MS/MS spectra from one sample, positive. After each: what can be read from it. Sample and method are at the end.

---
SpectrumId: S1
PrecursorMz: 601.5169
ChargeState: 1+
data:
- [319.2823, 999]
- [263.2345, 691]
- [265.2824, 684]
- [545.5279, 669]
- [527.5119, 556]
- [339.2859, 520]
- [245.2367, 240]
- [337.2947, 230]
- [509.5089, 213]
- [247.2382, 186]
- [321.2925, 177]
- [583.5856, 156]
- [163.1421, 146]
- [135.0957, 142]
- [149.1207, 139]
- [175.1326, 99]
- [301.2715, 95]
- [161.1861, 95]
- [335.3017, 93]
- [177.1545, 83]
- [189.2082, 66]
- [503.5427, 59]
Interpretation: Tentative composition C39H69O4+. Retention 1662 s.

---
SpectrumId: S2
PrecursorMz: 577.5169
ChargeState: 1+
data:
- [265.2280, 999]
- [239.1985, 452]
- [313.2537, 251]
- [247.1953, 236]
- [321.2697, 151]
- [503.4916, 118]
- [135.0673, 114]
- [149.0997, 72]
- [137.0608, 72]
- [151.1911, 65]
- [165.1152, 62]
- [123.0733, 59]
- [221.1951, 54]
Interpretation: The ion is C37H69O4+. A better scan would help confirm this. Retention 1686 s.

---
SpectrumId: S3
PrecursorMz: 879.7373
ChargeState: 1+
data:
- [623.5665, 999]
- [597.5557, 779, "C39H74NaO2+"]
- [599.5587, 718, "C37H75O5+"]
- [577.5956, 98]
- [601.5816, 98]
- [575.5601, 70]
- [624.5458, 67]
- [600.6074, 50]
- [598.5899, 50]
- [579.6351, 45]
- [605.5665, 44, "C43H73O+"]
- [861.8414, 40]
Interpretation: Tentative composition C55H100NaO6+. A better scan would help confirm this. Retention 1662 s.

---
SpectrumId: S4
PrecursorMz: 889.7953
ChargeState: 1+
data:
- [602.5390, 999, "C38H70N2O3+•"]
- [590.5502, 708, "C38H72NO3+"]
- [872.8521, 683]
- [592.5695, 655]
- [601.5289, 463, "C38H69N2O3+"]
- [589.5809, 392]
- [591.5704, 345, "C39H75O3+"]
- [854.8153, 95]
- [872.1378, 77]
- [604.5230, 65]
Interpretation: Tentative composition C55H105N2O6+. Another ion of the same compound would help confirm this. Retention 1668 s.

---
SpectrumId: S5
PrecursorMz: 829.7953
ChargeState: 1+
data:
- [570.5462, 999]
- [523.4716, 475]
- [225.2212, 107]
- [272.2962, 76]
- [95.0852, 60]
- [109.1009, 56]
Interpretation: Fragments with one fitting formula: 109.1009 C8H13+, 95.0852 C7H11+. Retention 1664 s.

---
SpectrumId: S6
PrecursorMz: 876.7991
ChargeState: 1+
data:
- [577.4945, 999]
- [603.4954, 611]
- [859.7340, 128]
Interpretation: Tentative composition C55H106NO6+. Much of the strong signal is not assigned to this ion. Retention 1682 s.

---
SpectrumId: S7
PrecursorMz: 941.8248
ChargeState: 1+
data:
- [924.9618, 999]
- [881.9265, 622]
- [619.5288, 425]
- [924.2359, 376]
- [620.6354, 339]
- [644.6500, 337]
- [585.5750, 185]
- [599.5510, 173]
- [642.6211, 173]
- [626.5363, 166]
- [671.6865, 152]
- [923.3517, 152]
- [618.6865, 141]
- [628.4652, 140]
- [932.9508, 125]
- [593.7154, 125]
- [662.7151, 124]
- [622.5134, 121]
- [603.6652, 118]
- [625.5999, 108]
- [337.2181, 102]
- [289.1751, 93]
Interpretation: Tentative composition C59H109N2O6+. Another ion of the same compound would help confirm this. Retention 1672 s.

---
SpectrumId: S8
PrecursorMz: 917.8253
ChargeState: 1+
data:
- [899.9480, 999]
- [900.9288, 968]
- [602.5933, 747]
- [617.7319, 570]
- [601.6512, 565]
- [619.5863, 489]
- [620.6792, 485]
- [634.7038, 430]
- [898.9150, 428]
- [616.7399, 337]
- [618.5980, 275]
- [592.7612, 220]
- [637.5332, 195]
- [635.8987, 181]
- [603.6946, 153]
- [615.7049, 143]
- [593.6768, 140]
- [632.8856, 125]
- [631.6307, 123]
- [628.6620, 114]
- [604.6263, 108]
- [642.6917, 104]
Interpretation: Tentative composition C57H109N2O6+. A better scan would help confirm this. Retention 1684 s.

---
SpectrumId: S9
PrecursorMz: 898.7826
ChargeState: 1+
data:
- [577.4809, 999, "C36H65O5+"]
- [881.7235, 476]
- [625.4865, 200]
- [599.4689, 148, "C38H63O5+"]
- [575.4661, 84, "C36H63O5+"]
- [287.1789, 66, "C22H23+"]
Interpretation: Tentative composition C57H104NO6+. Retention 1658 s.

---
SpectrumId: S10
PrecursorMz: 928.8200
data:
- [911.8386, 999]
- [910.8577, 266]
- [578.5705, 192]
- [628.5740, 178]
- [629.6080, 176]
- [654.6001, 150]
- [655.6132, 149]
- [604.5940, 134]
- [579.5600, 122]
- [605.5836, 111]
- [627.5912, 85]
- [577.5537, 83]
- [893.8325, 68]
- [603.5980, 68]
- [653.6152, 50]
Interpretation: The ion is C59H108NO6+. The selected precursor is its M+2 isotope peak. Retention 1674 s.

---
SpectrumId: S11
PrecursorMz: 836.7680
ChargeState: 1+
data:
- [537.5620, 999, "C36H73O2+"]
- [563.5749, 889, "C38H75O2+"]
- [577.5620, 566]
- [551.5559, 209]
- [549.5500, 123]
- [819.8412, 113]
- [565.5292, 93]
- [591.6086, 84, "C40H79O2+"]
- [535.5120, 41]
Interpretation: C52H102NO6+; most likely C52H98O6 as [M+NH4]+. No structure assigned. A better scan would help confirm this. Retention 1678 s.

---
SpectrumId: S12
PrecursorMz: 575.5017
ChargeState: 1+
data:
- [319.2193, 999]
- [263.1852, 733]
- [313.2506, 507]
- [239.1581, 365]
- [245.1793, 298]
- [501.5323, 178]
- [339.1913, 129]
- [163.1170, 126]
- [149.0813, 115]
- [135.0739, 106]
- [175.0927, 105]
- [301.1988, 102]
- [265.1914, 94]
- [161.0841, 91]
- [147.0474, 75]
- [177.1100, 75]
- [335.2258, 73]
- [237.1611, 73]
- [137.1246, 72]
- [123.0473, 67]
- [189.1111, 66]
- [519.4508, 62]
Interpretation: The ion is C37H67O4+. A better scan would help confirm this. Much of the strong signal is not assigned to this ion. Retention 1666 s.

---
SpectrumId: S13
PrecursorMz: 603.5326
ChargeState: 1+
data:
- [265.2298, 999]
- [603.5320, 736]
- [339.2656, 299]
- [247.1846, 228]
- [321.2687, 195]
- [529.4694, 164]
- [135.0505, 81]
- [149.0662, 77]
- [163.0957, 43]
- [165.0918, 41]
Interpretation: The ion is C39H71O4+. A better scan would help confirm this. Much of the strong signal is not assigned to this ion. Retention 1688 s.

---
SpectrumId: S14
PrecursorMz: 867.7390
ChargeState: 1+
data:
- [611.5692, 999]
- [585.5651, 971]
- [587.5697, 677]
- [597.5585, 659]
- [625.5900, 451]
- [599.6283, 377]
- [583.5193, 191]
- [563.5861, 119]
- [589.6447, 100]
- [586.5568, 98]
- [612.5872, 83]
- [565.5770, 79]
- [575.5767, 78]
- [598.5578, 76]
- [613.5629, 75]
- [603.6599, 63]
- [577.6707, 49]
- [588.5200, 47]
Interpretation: Tentative composition C54H100NaO6+. A better scan would help confirm this. Retention 1680 s.

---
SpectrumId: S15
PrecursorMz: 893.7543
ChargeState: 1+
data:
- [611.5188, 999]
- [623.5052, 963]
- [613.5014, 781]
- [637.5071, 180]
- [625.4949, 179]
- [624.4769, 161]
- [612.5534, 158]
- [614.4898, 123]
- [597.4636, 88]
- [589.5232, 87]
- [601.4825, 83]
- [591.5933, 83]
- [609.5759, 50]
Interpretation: Tentative composition C56H102NaO6+. A better scan would help confirm this. Retention 1677 s.

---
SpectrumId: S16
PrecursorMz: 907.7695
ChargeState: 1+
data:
- [625.5397, 999]
- [623.5338, 478]
- [627.5248, 355]
- [626.5202, 144]
- [603.5546, 110, "C36H75O6+"]
- [624.6858, 90]
- [651.5302, 87, "C41H72NaO4+"]
- [605.5787, 57]
- [601.5338, 45, "C41H70NaO+"]
- [628.5452, 42]
- [599.5601, 40, "C37H75O5+"]
Interpretation: Tentative composition C57H104NaO6+. Retention 1692 s.

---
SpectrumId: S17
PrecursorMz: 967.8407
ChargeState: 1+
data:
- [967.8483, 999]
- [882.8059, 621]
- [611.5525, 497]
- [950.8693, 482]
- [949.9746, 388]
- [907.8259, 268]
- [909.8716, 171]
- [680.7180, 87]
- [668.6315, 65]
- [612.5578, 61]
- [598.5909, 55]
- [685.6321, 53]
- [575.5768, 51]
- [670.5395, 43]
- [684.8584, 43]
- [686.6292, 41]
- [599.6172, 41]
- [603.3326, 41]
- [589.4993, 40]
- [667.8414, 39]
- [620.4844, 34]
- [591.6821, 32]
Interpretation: Tentative composition C61H111N2O6+. Another ion of the same compound would help confirm this. Retention 1679 s.

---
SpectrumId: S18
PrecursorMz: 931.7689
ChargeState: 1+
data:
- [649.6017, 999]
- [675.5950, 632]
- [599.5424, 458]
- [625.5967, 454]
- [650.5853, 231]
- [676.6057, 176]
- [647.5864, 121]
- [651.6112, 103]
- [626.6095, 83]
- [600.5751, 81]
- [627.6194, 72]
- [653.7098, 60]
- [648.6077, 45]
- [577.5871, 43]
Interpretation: The ion is C59H104NaO6+. A better scan would help confirm this. Retention 1676 s.

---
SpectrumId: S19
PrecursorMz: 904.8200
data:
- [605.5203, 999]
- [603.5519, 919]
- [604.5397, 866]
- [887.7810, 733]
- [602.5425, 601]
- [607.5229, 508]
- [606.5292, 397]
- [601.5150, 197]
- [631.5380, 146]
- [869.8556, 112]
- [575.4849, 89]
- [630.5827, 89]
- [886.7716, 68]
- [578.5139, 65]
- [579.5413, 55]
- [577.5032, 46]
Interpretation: Tentative composition C57H108NO6+. The selected precursor is its M+2 isotope peak. Retention 1695 s.

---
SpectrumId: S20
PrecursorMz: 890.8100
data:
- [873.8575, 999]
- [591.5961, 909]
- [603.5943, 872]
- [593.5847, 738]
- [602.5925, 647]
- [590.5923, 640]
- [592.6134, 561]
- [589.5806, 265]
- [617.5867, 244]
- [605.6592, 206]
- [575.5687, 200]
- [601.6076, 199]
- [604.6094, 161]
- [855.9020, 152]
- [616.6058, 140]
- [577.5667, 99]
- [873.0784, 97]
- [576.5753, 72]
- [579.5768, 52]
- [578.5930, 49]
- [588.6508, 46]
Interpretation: Tentative composition C56H106NO6+. The selected precursor is its M+2 isotope peak. Retention 1680 s.

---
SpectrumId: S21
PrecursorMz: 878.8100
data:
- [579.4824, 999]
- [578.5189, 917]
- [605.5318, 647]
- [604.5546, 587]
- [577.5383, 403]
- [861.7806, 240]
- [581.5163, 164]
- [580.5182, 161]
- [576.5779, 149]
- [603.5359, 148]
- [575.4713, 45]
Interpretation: Tentative composition C55H106NO6+. The selected precursor is its M+2 isotope peak. Retention 1693 s.

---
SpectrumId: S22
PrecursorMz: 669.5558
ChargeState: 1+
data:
- [669.5579, 999, "C45H74NaO2+ (precursor)"]
- [301.2138, 957, "C18H30NaO2+"]
- [369.3516, 120, "C27H45+"]
- [161.1327, 39, "C12H17+"]
Interpretation: Tentatively the lipid CE 18:3 (C45H74O2, [M+Na]+). Retention 1677 s.

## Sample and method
Species: Homo sapiens
Instrument: LTQ Velos ETD
Study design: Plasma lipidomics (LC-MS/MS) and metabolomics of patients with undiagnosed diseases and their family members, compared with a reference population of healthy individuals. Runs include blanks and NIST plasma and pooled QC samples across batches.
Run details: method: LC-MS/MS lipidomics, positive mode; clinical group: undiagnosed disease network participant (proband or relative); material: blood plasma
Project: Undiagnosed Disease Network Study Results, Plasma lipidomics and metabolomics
